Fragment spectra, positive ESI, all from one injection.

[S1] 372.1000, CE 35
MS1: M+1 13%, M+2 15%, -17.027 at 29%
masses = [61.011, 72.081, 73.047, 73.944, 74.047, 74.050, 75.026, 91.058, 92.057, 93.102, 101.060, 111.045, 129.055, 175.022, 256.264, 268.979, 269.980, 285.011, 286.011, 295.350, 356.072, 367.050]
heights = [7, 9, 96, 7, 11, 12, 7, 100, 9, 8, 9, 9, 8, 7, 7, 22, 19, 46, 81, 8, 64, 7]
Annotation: Fragments with one fitting formula: 129.055 C6H9O3+, 111.045 C6H7O2+, 101.060 C5H9O2+, 72.081 C4H10N+. tR 6.9 min.

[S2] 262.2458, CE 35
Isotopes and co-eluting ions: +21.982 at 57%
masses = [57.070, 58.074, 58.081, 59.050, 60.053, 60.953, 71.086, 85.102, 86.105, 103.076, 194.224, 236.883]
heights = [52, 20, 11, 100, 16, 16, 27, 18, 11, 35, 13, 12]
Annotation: Likely formula C15H32O3 ([M+H]+, ion C15H33O3+). Class: Organooxygen compounds. What was isolated is the M+1 isotope of that ion. Confidence 0.90. tR 6.9 min.

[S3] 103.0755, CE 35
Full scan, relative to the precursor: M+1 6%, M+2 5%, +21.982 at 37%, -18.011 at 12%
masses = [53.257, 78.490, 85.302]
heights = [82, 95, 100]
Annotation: Ion formula C5H11O2+; adduct and structure open. This scan alone may not settle the call. Some main peaks are unassigned, so the spectrum may be mixed. tR 6.9 min.

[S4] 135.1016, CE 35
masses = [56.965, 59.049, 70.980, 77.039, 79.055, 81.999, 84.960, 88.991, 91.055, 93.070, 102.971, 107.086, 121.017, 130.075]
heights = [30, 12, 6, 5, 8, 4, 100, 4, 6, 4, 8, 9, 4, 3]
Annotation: Ion formula probably C6H15O3+. Some main peaks are unassigned, so the spectrum may be mixed. The spectrum may be mixed. tR 6.9 min.

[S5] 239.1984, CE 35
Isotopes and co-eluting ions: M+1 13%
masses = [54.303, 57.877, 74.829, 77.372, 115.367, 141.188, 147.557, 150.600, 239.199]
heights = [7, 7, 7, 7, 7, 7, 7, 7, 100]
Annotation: Reads as siloxane background ion. This scan alone may not settle the call. Confidence 0.93. tR 7.0 min.

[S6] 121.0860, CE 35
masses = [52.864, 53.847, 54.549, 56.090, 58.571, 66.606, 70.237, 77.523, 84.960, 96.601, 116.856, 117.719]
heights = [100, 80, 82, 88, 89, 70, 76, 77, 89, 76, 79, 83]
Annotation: Ion formula probably C5H13O3+. This scan alone may not settle the call. Some main peaks are unassigned, so the spectrum may be mixed. The spectrum may be mixed. tR 7.0 min.

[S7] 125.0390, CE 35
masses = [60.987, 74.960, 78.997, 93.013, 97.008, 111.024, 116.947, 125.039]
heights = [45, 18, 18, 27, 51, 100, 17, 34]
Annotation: Reads as aluminium adduct ion (AlC2H10O4+). Confidence 0.86. tR 7.0 min.

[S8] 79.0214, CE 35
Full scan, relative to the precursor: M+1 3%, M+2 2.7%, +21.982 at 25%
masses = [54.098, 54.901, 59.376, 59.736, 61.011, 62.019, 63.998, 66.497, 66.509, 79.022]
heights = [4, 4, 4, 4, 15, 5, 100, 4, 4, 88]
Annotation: Ion formula probably C2H7OS+. Confidence 0.78. tR 7.0 min.
Assigned peaks: 61.011 C2H5S+; 79.022 C2H7OS+ precursor
Candidates for C2H6OS [M+H]+, with the chance of each: Dimethyl sulfoxide, C[S+](C)[O-] (0.07); 2-Mercaptoethanol, OCCS (0.05); other (0.88)

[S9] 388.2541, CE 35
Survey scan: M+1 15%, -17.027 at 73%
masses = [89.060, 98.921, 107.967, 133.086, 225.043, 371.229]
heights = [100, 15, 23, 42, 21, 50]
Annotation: Likely Octaethylene glycol, OCCOCCOCCOCCOCCOCCOCCOCCO (C16H34O9, [M+NH4]+). Class: Organooxygen compounds. Confidence 0.88. tR 7.0 min.
Assigned peaks: 89.060 C4H9O2+ (*CCOCCO); 133.086 C6H13O3+ (*CCOCCOCCO); 371.229 C16H35O9+
Candidates for C16H34O9 [M+NH4]+, with the chance of each: Octaethylene glycol, OCCOCCOCCOCCOCCOCCOCCOCCO (0.88); other (0.12)

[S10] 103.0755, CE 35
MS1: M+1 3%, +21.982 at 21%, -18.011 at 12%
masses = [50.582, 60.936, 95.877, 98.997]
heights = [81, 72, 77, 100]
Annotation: Likely formula C5H10O2 ([M+H]+, ion C5H11O2+). Some main peaks are unassigned, so the spectrum may be mixed. tR 7.0 min.

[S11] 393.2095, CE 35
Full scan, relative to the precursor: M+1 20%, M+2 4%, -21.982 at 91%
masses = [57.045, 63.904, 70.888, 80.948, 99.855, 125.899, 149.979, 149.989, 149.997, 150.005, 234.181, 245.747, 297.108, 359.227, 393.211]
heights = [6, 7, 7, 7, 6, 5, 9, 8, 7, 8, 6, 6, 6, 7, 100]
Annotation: Ion formula probably C16H34NaO9+. Another ion of the same compound would help confirm this. tR 7.0 min.

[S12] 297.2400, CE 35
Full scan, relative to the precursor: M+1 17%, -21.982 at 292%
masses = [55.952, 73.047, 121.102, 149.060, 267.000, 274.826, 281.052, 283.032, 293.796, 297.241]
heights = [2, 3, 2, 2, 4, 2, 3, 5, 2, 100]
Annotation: Ion formula C16H34NaO3+; adduct and structure open. Another ion of the same compound would help confirm this. tR 7.0 min.

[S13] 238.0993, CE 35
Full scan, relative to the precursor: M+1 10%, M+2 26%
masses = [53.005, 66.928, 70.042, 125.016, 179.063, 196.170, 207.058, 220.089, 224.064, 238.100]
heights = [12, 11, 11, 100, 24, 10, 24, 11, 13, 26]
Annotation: Likely Ketamine, CNC1(c2ccccc2Cl)CCCCC1=O (C13H16ClNO, [M+H]+). Class: Benzene and substituted derivatives. Confidence 0.86. tR 7.0 min.
Assigned peaks: 125.016 C7H6Cl+ chlorobenzyl; 179.063 C11H12Cl+; 207.058 C12H12ClO+; 220.089 C13H15ClN+; 238.100 C13H17ClNO+ precursor
Candidates for C13H16ClNO [M+H]+, with the chance of each: Ketamine, CNC1(c2ccccc2Cl)CCCCC1=O (0.86); other (0.14)

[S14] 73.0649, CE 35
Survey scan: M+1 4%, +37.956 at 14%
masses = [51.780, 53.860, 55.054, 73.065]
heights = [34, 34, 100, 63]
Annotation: Ion formula C4H9O+; adduct and structure open. This scan alone may not settle the call. Confidence 0.96. tR 7.0 min.
Assigned peaks: 55.054 C4H7+; 73.065 C4H9O+ precursor
Candidates for C4H8O [M+H]+, with the chance of each: 2-methylpropanal, CC(C)C=O (0.13); Butanone, CCC(C)=O (0.07); Butanal, CCCC=O (0.04); other (0.76)

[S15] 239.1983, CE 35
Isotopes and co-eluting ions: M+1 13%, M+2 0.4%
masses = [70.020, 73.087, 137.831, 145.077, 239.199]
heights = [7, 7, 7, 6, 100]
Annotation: Reads as siloxane background ion. This scan alone may not settle the call. Confidence 0.93. tR 7.0 min.

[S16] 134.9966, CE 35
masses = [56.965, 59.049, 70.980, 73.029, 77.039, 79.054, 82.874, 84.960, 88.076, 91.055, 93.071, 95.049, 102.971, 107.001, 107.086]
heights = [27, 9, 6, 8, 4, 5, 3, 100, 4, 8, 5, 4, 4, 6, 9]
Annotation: Reads as calcium adduct ion (CaC2H7O4+). Confidence 0.78. The spectrum may be mixed. tR 7.1 min.

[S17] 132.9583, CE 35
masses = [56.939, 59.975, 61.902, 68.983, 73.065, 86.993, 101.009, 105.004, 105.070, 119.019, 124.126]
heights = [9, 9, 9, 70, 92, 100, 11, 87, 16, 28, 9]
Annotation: Unknown. The spectrum may be mixed. tR 7.1 min.

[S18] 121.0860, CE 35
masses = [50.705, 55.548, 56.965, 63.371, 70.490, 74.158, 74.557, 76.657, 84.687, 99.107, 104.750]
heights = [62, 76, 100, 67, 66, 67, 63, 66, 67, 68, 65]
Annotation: Ion formula C5H13O3+; adduct and structure open. This scan alone may not settle the call. Some main peaks are unassigned, so the spectrum may be mixed. The spectrum may be mixed. tR 7.1 min.

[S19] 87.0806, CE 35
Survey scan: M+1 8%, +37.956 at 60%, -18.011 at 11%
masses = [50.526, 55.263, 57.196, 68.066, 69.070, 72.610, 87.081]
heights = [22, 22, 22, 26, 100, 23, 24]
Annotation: Ion formula C5H11O+; adduct and structure open. This scan alone may not settle the call. tR 7.1 min.

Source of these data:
Species: Vibrio cholerae
Acquired on: Thermo Fusion Orbitrap
Method: rp pos
Material: bacterial cells
Strain: N16961 background
Sample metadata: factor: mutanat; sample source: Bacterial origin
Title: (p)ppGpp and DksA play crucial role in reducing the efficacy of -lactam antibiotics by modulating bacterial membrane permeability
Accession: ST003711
